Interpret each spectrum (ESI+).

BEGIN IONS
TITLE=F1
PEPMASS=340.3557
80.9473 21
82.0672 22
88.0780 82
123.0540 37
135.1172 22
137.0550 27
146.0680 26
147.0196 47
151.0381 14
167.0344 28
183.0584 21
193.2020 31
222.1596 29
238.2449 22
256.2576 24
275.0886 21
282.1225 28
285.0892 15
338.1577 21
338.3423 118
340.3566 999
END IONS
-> Best ion formula, uncertain: C22H46NO+. This scan alone may not settle the call. It comes off at 12.3 min.

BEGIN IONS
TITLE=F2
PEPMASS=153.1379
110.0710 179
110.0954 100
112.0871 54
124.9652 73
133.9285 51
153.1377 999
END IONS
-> Best ion formula, uncertain: C9H17N2+. This scan alone may not settle the call. It comes off at 12.3 min.

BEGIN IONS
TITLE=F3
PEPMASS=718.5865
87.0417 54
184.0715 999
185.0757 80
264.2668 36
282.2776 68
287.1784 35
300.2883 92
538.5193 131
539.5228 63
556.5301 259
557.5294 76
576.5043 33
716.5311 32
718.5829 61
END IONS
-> Mass differences fit C6H10O5 to 556.5301, C6H12O6 to 538.5193. It comes off at 12.4 min.

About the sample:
Source: Mus musculus
Mass spectrometer: maXis
Health: autism spectrum disorder model
Data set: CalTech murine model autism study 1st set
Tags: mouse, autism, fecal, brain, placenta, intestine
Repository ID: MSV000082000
